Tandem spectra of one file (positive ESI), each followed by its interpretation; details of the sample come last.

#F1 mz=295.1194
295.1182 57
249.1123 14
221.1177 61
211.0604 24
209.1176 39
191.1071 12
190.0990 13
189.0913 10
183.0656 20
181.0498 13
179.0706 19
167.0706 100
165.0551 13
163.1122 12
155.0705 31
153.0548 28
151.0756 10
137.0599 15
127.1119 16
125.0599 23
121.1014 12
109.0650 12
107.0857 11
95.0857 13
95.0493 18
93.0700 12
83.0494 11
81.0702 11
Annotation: Tentative composition C15H19O6+. RT 3.9 min.
Ranked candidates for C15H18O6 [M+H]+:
- Tutin, C=C(C)C1C2OC(=O)C1C1(O)C3OC3C3(CO3)C1(C)C2O: 12%
- Corianin, C=C(C)C1C2OC(=O)C1C1(O)C3OC3C3(O)COC2C31C: 4%
- other: 84%
Peak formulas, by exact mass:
- 295.1182 C15H19O6+ (precursor)
- 249.1123 C14H17O4+ (CH2O2 lost)
- 221.1177 C13H17O3+ (C2H2O3 lost)
- 211.0604 C10H11O5+ (C5H8O lost)
- 209.1176 C12H17O3+ (C3H2O3 lost)
- 191.1071 C12H15O2+ (C3H4O4 lost)
- 190.0990 C12H14O2+•
- 189.0913 C12H13O2+ (C3H6O4 lost)
- 183.0656 C9H11O4+ (C6H8O2 lost)
- 181.0498 C9H9O4+ (C6H10O2 lost)
- 179.0706 C10H11O3+ (C5H8O3 lost)
- 167.0706 C9H11O3+ (C6H8O3 lost)
- 165.0551 C9H9O3+ (C6H10O3 lost)
- 163.1122 C11H15O+ (C4H4O5 lost)
- 155.0705 C8H11O3+ (C7H8O3 lost)
- 153.0548 C8H9O3+ (C7H10O3 lost)
- 151.0756 C9H11O2+ (C6H8O4 lost)
- 137.0599 C8H9O2+ (C7H10O4 lost)
- 127.1119 C8H15O+ (C7H4O5 lost)
- 125.0599 C7H9O2+ (C8H10O4 lost)
- 121.1014 C9H13+ (C6H6O6 lost)
- 109.0650 C7H9O+ (C8H10O5 lost)
- 107.0857 C8H11+ (C7H8O6 lost)
- 95.0857 C7H11+
- 95.0493 C6H7O+
- 93.0700 C7H9+
- 83.0494 C5H7O+
- 81.0702 C6H9+

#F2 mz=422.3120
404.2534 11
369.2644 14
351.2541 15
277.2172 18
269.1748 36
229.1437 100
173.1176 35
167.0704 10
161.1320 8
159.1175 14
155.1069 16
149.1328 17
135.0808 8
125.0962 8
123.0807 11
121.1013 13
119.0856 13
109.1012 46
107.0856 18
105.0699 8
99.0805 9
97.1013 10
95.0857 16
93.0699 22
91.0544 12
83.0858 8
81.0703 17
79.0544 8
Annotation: Likely the lipid MG 18:1;O3 (C21H40O7, [M+NH4]+). RT 4.0 min.
Peak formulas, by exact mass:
- 369.2644 C21H37O5+ (2 H2O + NH3 lost)
- 351.2541 C21H35O4+ (H9NO3 lost)
- 277.2172 C18H29O2+ (C3H15NO5 lost)
- 229.1437 C12H21O4+ (C9H23NO3 lost)
- 173.1176 C9H17O3+
- 167.0704 C9H11O3+
- 161.1320 C12H17+
- 159.1175 C12H15+
- 155.1069 C9H15O2+
- 149.1328 C11H17+
- 121.1013 C9H13+
- 119.0856 C9H11+
- 109.1012 C8H13+
- 107.0856 C8H11+
- 105.0699 C8H9+
- 99.0805 C6H11O+
- 97.1013 C7H13+
- 95.0857 C7H11+
- 93.0699 C7H9+
- 91.0544 C7H7+
- 83.0858 C6H11+
- 81.0703 C6H9+
- 79.0544 C6H7+

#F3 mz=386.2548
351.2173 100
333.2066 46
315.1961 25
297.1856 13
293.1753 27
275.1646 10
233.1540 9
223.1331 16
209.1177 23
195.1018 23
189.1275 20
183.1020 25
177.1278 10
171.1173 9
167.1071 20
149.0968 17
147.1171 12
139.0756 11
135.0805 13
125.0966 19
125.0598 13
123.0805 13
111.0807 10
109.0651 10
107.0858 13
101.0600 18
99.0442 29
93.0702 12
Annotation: Tentative composition C20H36NO6+. RT 4.0 min.
Peak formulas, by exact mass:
- 351.2173 C20H31O5+ (H2O + NH3 lost)
- 333.2066 C20H29O4+ (2 H2O + NH3 lost)
- 315.1961 C20H27O3+ (H9NO3 lost)
- 297.1856 C20H25O2+ (H11NO4 lost)
- 293.1753 C17H25O4+ (C3H11NO2 lost)
- 275.1646 C17H23O3+ (C3H13NO3 lost)
- 223.1331 C13H19O3+ (C7H17NO3 lost)
- 209.1177 C12H17O3+ (C8H19NO3 lost)
- 195.1018 C11H15O3+ (C9H21NO3 lost)
- 189.1275 C13H17O+ (C7H19NO5 lost)
- 183.1020 C10H15O3+
- 177.1278 C12H17O+
- 171.1173 C13H15+
- 167.1071 C10H15O2+
- 149.0968 C10H13O+
- 147.1171 C11H15+
- 139.0756 C8H11O2+
- 125.0598 C7H9O2+
- 111.0807 C7H11O+
- 109.0651 C7H9O+
- 107.0858 C8H11+
- 101.0600 C5H9O2+
- 99.0442 C5H7O2+
- 93.0702 C7H9+

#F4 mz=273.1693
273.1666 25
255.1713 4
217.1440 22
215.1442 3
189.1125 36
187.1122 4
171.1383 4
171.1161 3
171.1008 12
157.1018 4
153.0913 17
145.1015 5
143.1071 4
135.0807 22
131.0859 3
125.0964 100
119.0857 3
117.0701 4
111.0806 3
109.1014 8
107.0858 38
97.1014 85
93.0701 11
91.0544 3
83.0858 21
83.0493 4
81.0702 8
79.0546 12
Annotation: Likely formula C14H24O5 ([M+H]+, ion C14H25O5+). RT 4.0 min.
Peak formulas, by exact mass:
- 217.1440 C11H21O4+ (C3H4O lost)
- 189.1125 C9H17O4+ (C5H8O lost)
- 171.1383 C10H19O2+ (C4H6O3 lost)
- 153.0913 C9H13O2+ (C5H12O3 lost)
- 145.1015 C11H13+ (C3H12O5 lost)
- 143.1071 C8H15O2+ (C6H10O3 lost)
- 117.0701 C9H9+ (C5H16O5 lost)
- 109.1014 C8H13+ (C6H12O5 lost)
- 107.0858 C8H11+ (C6H14O5 lost)
- 97.1014 C7H13+ (C7H12O5 lost)
- 93.0701 C7H9+ (C7H16O5 lost)
- 83.0858 C6H11+ (C8H14O5 lost)
- 81.0702 C6H9+ (C8H16O5 lost)
- 79.0546 C6H7+ (C8H18O5 lost)

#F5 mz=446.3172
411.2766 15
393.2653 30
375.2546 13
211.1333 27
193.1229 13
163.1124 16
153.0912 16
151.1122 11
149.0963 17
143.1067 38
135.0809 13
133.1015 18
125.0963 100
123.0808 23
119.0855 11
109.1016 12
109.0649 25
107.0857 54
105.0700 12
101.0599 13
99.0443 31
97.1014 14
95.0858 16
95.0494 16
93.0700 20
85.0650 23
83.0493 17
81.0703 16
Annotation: Low-mass fragments fit 163.1124 C11H15O+, 151.1122 C10H15O+, 149.0963 C10H13O+, 143.1067 C8H15O2+, 133.1015 C10H13+, 119.0855 C9H11+, 109.1016 C8H13+, 109.0649 C7H9O+, 107.0857 C8H11+, 105.0700 C8H9+, 101.0599 C5H9O2+, 99.0443 C5H7O2+, 97.1014 C7H13+, 95.0858 C7H11+, 95.0494 C6H7O+, 93.0700 C7H9+, 85.0650 C5H9O+, 83.0493 C5H7O+, 81.0703 C6H9+. RT 4.0 min.

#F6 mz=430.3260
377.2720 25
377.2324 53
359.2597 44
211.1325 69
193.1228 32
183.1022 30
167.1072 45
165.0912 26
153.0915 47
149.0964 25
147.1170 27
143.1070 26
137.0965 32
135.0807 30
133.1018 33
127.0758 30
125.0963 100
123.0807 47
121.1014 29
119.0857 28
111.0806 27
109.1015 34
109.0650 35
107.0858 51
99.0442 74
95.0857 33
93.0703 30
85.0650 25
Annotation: Low-mass fragments fit 167.1072 C10H15O2+, 153.0915 C9H13O2+, 149.0964 C10H13O+, 147.1170 C11H15+, 143.1070 C8H15O2+, 137.0965 C9H13O+, 133.1018 C10H13+, 127.0758 C7H11O2+, 121.1014 C9H13+, 119.0857 C9H11+, 111.0806 C7H11O+, 109.1015 C8H13+, 109.0650 C7H9O+, 107.0858 C8H11+, 99.0442 C5H7O2+, 95.0857 C7H11+, 93.0703 C7H9+, 85.0650 C5H9O+. RT 4.0 min.

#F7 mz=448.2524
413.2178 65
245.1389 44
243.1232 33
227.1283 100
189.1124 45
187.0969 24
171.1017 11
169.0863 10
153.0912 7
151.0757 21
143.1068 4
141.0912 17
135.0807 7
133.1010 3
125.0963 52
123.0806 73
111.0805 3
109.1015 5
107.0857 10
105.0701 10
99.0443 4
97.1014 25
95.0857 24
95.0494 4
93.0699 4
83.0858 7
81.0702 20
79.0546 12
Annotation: Tentative composition C21H38NO9+. RT 4.1 min.
Peak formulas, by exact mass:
- 413.2178 C21H33O8+ (H2O + NH3 lost)
- 245.1389 C12H21O5+
- 243.1232 C12H19O5+
- 227.1283 C12H19O4+
- 189.1124 C9H17O4+
- 187.0969 C9H15O4+
- 171.1017 C9H15O3+
- 169.0863 C9H13O3+
- 153.0912 C9H13O2+
- 151.0757 C9H11O2+
- 141.0912 C8H13O2+
- 109.1015 C8H13+
- 107.0857 C8H11+
- 105.0701 C8H9+
- 99.0443 C5H7O2+
- 97.1014 C7H13+
- 95.0857 C7H11+
- 93.0699 C7H9+
- 83.0858 C6H11+
- 81.0702 C6H9+
- 79.0546 C6H7+

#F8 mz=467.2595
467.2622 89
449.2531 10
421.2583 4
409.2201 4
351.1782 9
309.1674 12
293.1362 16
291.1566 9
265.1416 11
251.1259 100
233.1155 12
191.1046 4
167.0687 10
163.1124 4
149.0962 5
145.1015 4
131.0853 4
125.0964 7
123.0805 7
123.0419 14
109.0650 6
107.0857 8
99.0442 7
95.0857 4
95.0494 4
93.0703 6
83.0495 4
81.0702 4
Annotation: Low-mass fragments fit 109.0650 C7H9O+, 107.0857 C8H11+, 99.0442 C5H7O2+, 93.0703 C7H9+. RT 4.1 min.

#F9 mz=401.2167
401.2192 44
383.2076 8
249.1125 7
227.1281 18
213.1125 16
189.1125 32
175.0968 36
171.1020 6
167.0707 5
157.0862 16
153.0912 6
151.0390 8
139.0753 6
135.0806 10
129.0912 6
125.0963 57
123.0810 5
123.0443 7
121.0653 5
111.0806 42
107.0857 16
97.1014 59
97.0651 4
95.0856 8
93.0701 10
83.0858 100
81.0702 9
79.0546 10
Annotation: Tentative composition C20H33O8+. RT 4.1 min.
Peak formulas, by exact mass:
- 401.2192 C20H33O8+ (precursor)
- 383.2076 C20H31O7+ (H2O lost)
- 227.1281 C12H19O4+ (C8H14O4 lost)
- 213.1125 C11H17O4+ (C9H16O4 lost)
- 189.1125 C9H17O4+
- 175.0968 C8H15O4+
- 171.1020 C9H15O3+
- 167.0707 C9H11O3+
- 157.0862 C8H13O3+
- 153.0912 C9H13O2+
- 151.0390 C8H7O3+
- 139.0753 C8H11O2+
- 129.0912 C7H13O2+
- 123.0443 C7H7O2+
- 121.0653 C8H9O+
- 111.0806 C7H11O+
- 107.0857 C8H11+
- 97.1014 C7H13+
- 97.0651 C6H9O+
- 95.0856 C7H11+
- 93.0701 C7H9+
- 83.0858 C6H11+
- 81.0702 C6H9+
- 79.0546 C6H7+

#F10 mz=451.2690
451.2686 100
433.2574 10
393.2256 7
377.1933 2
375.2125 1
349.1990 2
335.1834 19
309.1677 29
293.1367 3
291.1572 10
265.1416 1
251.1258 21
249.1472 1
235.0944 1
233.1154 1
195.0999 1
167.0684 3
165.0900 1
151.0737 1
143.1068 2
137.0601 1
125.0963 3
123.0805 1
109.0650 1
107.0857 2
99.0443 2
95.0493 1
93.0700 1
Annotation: Tentative composition C23H40NaO7+. The call may need more than this one scan. RT 4.1 min.
Peak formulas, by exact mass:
- 451.2686 C23H40NaO7+ (precursor)
- 433.2574 C23H38NaO6+ (H2O lost)
- 393.2256 C20H34NaO6+ (C3H6O lost)
- 377.1933 C19H30NaO6+ (C4H10O lost)
- 349.1990 C18H30NaO5+ (C5H10O2 lost)
- 335.1834 C17H28NaO5+ (C6H12O2 lost)
- 309.1677 C15H26NaO5+ (C8H14O2 lost)
- 293.1367 C14H22NaO5+ (C9H18O2 lost)
- 291.1572 C15H24NaO4+ (C8H16O3 lost)
- 265.1416 C13H22NaO4+ (C10H18O3 lost)
- 251.1258 C12H20NaO4+
- 249.1472 C13H22NaO3+
- 235.0944 C11H16NaO4+
- 233.1154 C12H18NaO3+
- 167.0684 C7H12NaO3+
- 143.1068 C8H15O2+
- 109.0650 C7H9O+
- 107.0857 C8H11+
- 99.0443 C5H7O2+

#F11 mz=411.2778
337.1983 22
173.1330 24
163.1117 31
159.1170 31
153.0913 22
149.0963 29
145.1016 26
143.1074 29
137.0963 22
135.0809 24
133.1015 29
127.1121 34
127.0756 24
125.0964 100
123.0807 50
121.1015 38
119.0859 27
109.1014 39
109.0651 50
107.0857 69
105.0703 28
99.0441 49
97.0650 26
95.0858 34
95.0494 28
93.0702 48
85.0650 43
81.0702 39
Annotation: Low-mass fragments fit 173.1330 C13H17+, 163.1117 C11H15O+, 159.1170 C12H15+, 149.0963 C10H13O+, 145.1016 C11H13+, 143.1074 C8H15O2+, 137.0963 C9H13O+, 133.1015 C10H13+, 127.1121 C8H15O+, 127.0756 C7H11O2+, 121.1015 C9H13+, 119.0859 C9H11+, 109.1014 C8H13+, 109.0651 C7H9O+, 107.0857 C8H11+, 105.0703 C8H9+, 99.0441 C5H7O2+, 97.0650 C6H9O+, 95.0858 C7H11+, 95.0494 C6H7O+, 93.0702 C7H9+, 85.0650 C5H9O+, 81.0702 C6H9+. RT 4.1 min.

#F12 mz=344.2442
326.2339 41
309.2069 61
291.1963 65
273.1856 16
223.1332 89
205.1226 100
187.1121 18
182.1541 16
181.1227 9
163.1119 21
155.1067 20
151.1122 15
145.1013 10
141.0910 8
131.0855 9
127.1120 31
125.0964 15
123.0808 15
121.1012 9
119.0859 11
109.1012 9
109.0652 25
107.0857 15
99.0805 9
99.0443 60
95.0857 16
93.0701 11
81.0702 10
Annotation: Tentative composition C18H34NO5+. RT 4.1 min.
Peak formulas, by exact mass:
- 326.2339 C18H32NO4+ (H2O lost)
- 309.2069 C18H29O4+ (H2O + NH3 lost)
- 291.1963 C18H27O3+ (2 H2O + NH3 lost)
- 273.1856 C18H25O2+ (H9NO3 lost)
- 187.1121 C13H15O+ (C5H19NO4 lost)
- 182.1541 C11H20NO+ (C7H14O4 lost)
- 181.1227 C11H17O2+ (C7H17NO3 lost)
- 163.1119 C11H15O+ (C7H19NO4 lost)
- 155.1067 C9H15O2+ (C9H19NO3 lost)
- 151.1122 C10H15O+ (C8H19NO4 lost)
- 145.1013 C11H13+ (C7H21NO5 lost)
- 141.0910 C8H13O2+
- 131.0855 C10H11+
- 127.1120 C8H15O+
- 121.1012 C9H13+
- 119.0859 C9H11+
- 109.1012 C8H13+
- 109.0652 C7H9O+
- 107.0857 C8H11+
- 99.0805 C6H11O+
- 99.0443 C5H7O2+
- 95.0857 C7H11+
- 93.0701 C7H9+
- 81.0702 C6H9+

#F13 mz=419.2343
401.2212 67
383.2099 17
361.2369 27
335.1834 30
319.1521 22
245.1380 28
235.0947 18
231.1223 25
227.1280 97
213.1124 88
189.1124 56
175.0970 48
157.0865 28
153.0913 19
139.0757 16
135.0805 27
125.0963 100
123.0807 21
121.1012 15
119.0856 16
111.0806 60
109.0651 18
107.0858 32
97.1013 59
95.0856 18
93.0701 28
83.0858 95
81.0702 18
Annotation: Low-mass fragments fit 157.0865 C8H13O3+, 139.0757 C8H11O2+, 121.1012 C9H13+, 119.0856 C9H11+, 111.0806 C7H11O+, 109.0651 C7H9O+, 107.0858 C8H11+, 97.1013 C7H13+, 95.0856 C7H11+, 93.0701 C7H9+, 83.0858 C6H11+, 81.0702 C6H9+. RT 4.1 min.

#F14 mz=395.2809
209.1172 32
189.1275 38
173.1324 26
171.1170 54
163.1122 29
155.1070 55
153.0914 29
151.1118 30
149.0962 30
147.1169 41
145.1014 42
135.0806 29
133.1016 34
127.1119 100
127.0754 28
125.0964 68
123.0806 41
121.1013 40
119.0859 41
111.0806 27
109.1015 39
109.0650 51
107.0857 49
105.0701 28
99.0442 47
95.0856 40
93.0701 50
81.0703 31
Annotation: Likely formula C23H38O5 ([M+H]+, ion C23H39O5+). RT 4.1 min.
Peak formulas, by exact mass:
- 209.1172 C12H17O3+ (C11H22O2 lost)
- 189.1275 C13H17O+
- 173.1324 C13H17+
- 171.1170 C13H15+
- 163.1122 C11H15O+
- 155.1070 C9H15O2+
- 153.0914 C9H13O2+
- 151.1118 C10H15O+
- 149.0962 C10H13O+
- 147.1169 C11H15+
- 145.1014 C11H13+
- 133.1016 C10H13+
- 127.1119 C8H15O+
- 127.0754 C7H11O2+
- 121.1013 C9H13+
- 119.0859 C9H11+
- 111.0806 C7H11O+
- 109.1015 C8H13+
- 109.0650 C7H9O+
- 107.0857 C8H11+
- 105.0701 C8H9+
- 99.0442 C5H7O2+
- 95.0856 C7H11+
- 93.0701 C7H9+
- 81.0703 C6H9+

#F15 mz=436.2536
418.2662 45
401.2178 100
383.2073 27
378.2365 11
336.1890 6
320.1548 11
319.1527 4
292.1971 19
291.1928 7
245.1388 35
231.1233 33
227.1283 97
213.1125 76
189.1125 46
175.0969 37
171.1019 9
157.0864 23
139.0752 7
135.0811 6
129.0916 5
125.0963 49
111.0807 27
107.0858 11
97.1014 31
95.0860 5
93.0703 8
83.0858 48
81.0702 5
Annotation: Tentative composition C20H38NO9+. RT 4.1 min.
Peak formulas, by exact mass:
- 401.2178 C20H33O8+ (H2O + NH3 lost)
- 383.2073 C20H31O7+ (2 H2O + NH3 lost)
- 245.1388 C12H21O5+ (C8H17NO4 lost)
- 231.1233 C11H19O5+
- 227.1283 C12H19O4+
- 213.1125 C11H17O4+
- 189.1125 C9H17O4+
- 175.0969 C8H15O4+
- 171.1019 C9H15O3+
- 157.0864 C8H13O3+
- 139.0752 C8H11O2+
- 129.0916 C7H13O2+
- 111.0807 C7H11O+
- 107.0858 C8H11+
- 97.1014 C7H13+
- 95.0860 C7H11+
- 93.0703 C7H9+
- 83.0858 C6H11+
- 81.0702 C6H9+

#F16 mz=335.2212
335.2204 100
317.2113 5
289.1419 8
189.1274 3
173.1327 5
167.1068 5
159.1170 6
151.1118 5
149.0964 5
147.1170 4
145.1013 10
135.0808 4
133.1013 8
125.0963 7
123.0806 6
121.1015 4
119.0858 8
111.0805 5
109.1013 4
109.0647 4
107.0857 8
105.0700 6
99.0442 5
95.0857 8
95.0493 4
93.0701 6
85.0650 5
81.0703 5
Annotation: Tentative composition C20H31O4+. A better scan would help confirm this. RT 4.1 min.
Peak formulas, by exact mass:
- 335.2204 C20H31O4+ (precursor)
- 317.2113 C20H29O3+ (H2O lost)
- 189.1274 C13H17O+ (C7H14O3 lost)
- 173.1327 C13H17+ (C7H14O4 lost)
- 167.1068 C10H15O2+ (C10H16O2 lost)
- 159.1170 C12H15+ (C8H16O4 lost)
- 151.1118 C10H15O+ (C10H16O3 lost)
- 149.0964 C10H13O+ (C10H18O3 lost)
- 147.1170 C11H15+ (C9H16O4 lost)
- 145.1013 C11H13+ (C9H18O4 lost)
- 133.1013 C10H13+
- 121.1015 C9H13+
- 119.0858 C9H11+
- 111.0805 C7H11O+
- 109.1013 C8H13+
- 109.0647 C7H9O+
- 107.0857 C8H11+
- 105.0700 C8H9+
- 99.0442 C5H7O2+
- 95.0857 C7H11+
- 95.0493 C6H7O+
- 93.0701 C7H9+
- 85.0650 C5H9O+
- 81.0703 C6H9+

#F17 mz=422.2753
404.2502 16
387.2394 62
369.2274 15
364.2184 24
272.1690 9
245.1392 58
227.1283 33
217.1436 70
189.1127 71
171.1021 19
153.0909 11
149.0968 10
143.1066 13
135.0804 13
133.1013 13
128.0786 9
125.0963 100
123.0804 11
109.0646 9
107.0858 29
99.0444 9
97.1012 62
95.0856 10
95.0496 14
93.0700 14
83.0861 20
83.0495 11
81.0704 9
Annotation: Tentative formulas, best first: C20H40NO8+ (92% of fragment height). If C20H40NO8+: peaks explained: 387.2394 C20H35O7+, 369.2274 C20H33O6+, 245.1392 C12H21O5+, 227.1283 C12H19O4+, 217.1436 C11H21O4+, 189.1127 C9H17O4+, 171.1021 C9H15O3+, 153.0909 C9H13O2+, 149.0968 C10H13O+, 143.1066 C8H15O2+, 133.1013 C10H13+, 109.0646 C7H9O+, 107.0858 C8H11+, 99.0444 C5H7O2+, 97.1012 C7H13+, 95.0856 C7H11+, 95.0496 C6H7O+, 93.0700 C7H9+, 83.0861 C6H11+, 83.0495 C5H7O+, 81.0704 C6H9+. RT 4.1 min.

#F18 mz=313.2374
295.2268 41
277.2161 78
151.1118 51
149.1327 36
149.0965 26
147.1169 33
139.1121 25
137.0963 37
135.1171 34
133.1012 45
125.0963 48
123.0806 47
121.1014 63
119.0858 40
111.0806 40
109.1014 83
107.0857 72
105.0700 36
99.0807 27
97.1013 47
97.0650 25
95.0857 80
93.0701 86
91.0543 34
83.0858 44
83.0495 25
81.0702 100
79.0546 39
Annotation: Likely formula C18H32O4 ([M+H]+, ion C18H33O4+). RT 4.2 min.
Peak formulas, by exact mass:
- 295.2268 C18H31O3+ (H2O lost)
- 277.2161 C18H29O2+ (2 H2O lost)
- 151.1118 C10H15O+ (C8H18O3 lost)
- 149.1327 C11H17+ (C7H16O4 lost)
- 149.0965 C10H13O+ (C8H20O3 lost)
- 147.1169 C11H15+ (C7H18O4 lost)
- 139.1121 C9H15O+ (C9H18O3 lost)
- 137.0963 C9H13O+ (C9H20O3 lost)
- 135.1171 C10H15+ (C8H18O4 lost)
- 133.1012 C10H13+ (C8H20O4 lost)
- 121.1014 C9H13+ (C9H20O4 lost)
- 119.0858 C9H11+ (C9H22O4 lost)
- 111.0806 C7H11O+
- 109.1014 C8H13+
- 107.0857 C8H11+
- 105.0700 C8H9+
- 99.0807 C6H11O+
- 97.1013 C7H13+
- 97.0650 C6H9O+
- 95.0857 C7H11+
- 93.0701 C7H9+
- 91.0543 C7H7+
- 83.0858 C6H11+
- 83.0495 C5H7O+
- 81.0702 C6H9+
- 79.0546 C6H7+

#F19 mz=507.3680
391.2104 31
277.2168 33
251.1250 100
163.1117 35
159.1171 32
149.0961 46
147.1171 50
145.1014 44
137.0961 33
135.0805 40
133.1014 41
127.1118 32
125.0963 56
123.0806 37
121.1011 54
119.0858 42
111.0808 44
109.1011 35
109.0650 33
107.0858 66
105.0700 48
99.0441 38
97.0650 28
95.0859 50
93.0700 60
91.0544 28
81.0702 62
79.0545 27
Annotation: Likely formula C30H50O6 ([M+H]+, ion C30H51O6+). RT 4.2 min.
Peak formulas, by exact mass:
- 277.2168 C18H29O2+
- 163.1117 C11H15O+
- 159.1171 C12H15+
- 149.0961 C10H13O+
- 147.1171 C11H15+
- 145.1014 C11H13+
- 137.0961 C9H13O+
- 133.1014 C10H13+
- 127.1118 C8H15O+
- 121.1011 C9H13+
- 119.0858 C9H11+
- 111.0808 C7H11O+
- 109.1011 C8H13+
- 109.0650 C7H9O+
- 107.0858 C8H11+
- 105.0700 C8H9+
- 99.0441 C5H7O2+
- 97.0650 C6H9O+
- 95.0859 C7H11+
- 93.0700 C7H9+
- 91.0544 C7H7+
- 81.0702 C6H9+
- 79.0545 C6H7+

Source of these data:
Organism listed for the study: Homo sapiens
Mass spectrometer: Q Exactive
Sample: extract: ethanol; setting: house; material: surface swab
Data set: Homechem LCMS data
MassIVE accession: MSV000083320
